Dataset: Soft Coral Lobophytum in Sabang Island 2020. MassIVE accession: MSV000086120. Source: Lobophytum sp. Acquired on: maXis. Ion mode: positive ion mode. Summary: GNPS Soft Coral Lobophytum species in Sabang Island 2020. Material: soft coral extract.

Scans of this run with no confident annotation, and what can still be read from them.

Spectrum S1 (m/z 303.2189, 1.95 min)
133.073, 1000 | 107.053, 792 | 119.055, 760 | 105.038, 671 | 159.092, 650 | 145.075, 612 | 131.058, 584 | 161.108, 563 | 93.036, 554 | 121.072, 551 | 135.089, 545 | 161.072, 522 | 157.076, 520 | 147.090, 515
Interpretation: Formula: undetermined. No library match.

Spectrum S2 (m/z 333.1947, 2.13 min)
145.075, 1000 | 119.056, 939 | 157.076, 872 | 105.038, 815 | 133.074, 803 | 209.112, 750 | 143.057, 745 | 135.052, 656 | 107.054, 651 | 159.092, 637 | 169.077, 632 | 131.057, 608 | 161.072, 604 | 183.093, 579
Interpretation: Formula: undetermined. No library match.

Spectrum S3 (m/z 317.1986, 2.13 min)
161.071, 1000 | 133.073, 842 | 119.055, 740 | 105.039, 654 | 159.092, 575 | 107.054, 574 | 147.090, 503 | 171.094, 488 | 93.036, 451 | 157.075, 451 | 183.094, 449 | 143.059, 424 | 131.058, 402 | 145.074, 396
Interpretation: Formula: undetermined. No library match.

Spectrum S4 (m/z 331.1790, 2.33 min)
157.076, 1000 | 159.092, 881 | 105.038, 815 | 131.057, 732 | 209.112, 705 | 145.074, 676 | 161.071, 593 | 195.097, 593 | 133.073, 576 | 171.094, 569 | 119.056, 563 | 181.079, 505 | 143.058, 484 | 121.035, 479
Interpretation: Formula: undetermined. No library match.

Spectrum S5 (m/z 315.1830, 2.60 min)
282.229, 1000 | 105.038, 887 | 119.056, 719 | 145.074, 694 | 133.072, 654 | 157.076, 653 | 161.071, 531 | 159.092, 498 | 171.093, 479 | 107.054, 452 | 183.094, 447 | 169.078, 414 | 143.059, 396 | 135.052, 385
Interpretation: Formula: undetermined. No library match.

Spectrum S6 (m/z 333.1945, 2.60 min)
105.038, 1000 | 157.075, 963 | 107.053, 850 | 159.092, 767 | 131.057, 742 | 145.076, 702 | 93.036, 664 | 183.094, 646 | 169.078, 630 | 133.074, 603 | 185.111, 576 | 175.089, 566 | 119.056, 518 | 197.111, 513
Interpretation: Formula: undetermined. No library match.

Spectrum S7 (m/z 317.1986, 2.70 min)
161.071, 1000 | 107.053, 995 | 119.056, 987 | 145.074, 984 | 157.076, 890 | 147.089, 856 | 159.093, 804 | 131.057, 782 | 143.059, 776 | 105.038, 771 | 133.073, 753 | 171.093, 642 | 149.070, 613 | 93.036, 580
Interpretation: Formula: undetermined. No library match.

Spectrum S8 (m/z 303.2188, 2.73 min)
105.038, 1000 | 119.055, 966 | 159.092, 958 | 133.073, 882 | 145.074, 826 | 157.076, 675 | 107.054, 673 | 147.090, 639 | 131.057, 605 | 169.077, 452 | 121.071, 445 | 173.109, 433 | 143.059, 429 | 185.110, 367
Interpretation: Formula: undetermined. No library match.

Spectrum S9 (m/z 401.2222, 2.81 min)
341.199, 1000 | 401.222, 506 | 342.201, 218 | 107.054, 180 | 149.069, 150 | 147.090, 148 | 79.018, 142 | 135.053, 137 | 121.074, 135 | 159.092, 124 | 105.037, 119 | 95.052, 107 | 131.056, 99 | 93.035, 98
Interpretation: By mass alone: 79.018 C5H3O+. Formula: undetermined. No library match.

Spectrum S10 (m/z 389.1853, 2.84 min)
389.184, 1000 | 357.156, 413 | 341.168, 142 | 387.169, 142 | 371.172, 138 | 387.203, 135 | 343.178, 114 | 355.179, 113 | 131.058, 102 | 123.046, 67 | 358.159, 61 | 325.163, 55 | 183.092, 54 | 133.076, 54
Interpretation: Formula: undetermined. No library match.

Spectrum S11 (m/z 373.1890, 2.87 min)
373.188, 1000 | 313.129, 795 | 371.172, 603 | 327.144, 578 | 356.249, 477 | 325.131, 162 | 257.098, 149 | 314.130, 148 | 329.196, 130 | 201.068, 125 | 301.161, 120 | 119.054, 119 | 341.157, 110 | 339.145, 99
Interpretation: Formula: undetermined. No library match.

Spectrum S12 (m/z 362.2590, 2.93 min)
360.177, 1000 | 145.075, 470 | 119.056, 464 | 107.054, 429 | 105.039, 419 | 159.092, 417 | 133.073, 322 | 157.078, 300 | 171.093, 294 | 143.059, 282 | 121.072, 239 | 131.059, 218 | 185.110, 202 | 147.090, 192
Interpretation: Formula: undetermined. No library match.

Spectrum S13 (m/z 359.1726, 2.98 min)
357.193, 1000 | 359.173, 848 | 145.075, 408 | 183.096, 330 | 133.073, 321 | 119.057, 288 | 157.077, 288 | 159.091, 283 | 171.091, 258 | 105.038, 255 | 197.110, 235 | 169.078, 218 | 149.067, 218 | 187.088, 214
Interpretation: Formula: undetermined. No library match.

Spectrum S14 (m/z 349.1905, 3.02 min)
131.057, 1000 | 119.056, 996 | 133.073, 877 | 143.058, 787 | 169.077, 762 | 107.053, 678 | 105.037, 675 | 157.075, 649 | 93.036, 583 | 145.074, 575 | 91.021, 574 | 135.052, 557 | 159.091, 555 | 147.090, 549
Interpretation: Formula: undetermined. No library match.

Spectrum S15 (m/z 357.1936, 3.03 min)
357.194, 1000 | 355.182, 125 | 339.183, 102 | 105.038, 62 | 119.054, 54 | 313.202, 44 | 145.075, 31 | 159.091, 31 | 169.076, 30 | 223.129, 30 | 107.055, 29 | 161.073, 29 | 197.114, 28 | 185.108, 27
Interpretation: Neutral losses: H2O to 339.183. By mass alone: 169.076 C11H9N2+. Formula: undetermined. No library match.

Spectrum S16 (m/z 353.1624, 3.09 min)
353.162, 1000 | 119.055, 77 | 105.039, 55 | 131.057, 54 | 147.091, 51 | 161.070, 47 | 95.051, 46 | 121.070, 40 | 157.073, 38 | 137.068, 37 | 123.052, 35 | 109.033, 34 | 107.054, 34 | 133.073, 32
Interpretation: By mass alone: 161.070 C9H9N2O+. Formula: undetermined. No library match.

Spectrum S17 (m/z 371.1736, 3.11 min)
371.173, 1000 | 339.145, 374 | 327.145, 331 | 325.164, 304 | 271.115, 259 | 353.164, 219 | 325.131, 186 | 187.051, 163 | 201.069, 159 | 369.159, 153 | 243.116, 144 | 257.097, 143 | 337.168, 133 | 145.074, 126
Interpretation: Neutral losses: C2H6O to 325.131. Formula: undetermined. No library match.

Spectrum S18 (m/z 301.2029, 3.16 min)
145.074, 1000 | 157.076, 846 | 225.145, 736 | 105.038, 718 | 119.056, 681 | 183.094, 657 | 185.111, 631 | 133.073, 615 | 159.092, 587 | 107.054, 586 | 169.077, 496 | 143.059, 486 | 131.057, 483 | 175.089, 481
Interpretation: Formula: undetermined. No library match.

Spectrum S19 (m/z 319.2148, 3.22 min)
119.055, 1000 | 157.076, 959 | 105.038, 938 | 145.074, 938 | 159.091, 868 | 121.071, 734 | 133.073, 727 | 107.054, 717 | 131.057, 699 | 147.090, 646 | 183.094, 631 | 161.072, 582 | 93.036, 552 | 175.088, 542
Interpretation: Formula: undetermined. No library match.

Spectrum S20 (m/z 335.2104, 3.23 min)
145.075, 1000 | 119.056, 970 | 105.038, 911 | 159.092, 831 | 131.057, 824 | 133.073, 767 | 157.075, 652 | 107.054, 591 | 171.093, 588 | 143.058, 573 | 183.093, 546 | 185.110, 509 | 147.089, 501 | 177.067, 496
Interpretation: Formula: undetermined. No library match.

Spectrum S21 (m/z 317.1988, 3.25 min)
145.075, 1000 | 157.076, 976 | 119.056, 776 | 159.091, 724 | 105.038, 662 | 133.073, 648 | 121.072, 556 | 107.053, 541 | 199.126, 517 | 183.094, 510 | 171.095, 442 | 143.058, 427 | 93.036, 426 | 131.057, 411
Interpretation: Formula: undetermined. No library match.

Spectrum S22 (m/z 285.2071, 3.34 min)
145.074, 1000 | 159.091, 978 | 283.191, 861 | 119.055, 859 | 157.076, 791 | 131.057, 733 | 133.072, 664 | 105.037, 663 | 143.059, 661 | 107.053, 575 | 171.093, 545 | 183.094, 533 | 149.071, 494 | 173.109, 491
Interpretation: Formula: undetermined. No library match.

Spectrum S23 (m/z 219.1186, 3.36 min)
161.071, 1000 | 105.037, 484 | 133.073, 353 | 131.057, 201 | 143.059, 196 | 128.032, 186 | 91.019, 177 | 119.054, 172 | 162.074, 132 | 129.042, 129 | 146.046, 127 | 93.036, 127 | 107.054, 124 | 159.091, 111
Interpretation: Formula: undetermined. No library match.

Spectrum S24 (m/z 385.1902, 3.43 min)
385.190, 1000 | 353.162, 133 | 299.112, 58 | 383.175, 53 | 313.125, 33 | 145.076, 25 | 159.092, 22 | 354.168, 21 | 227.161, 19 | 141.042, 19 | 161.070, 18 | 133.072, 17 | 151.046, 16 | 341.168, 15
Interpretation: Formula: undetermined. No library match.

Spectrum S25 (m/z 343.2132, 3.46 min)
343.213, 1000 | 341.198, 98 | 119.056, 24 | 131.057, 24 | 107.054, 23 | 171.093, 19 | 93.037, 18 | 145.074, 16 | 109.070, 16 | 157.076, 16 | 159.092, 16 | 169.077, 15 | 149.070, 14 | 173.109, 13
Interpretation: By mass alone: 149.070 C8H9N2O+. Formula candidates: C19H27N4O2+ (score 0.47, explains 35%). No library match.

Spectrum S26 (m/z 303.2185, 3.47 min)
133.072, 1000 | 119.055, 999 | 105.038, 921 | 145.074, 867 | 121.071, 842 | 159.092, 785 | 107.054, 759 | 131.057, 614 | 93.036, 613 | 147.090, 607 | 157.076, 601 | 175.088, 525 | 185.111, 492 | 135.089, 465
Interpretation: Formula: undetermined. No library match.

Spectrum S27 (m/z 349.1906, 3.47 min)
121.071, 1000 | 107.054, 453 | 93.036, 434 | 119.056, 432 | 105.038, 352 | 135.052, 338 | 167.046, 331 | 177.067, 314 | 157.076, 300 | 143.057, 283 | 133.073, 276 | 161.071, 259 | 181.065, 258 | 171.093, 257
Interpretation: Formula: undetermined. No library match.

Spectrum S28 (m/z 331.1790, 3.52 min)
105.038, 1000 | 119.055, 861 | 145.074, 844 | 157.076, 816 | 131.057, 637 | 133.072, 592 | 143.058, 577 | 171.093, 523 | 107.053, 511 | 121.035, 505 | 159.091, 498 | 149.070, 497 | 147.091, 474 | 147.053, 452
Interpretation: Formula: undetermined. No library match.

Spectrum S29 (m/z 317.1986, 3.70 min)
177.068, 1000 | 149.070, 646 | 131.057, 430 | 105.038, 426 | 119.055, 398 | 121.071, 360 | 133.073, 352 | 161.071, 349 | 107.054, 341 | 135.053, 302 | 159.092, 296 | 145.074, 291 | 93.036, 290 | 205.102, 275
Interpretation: Formula: undetermined. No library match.
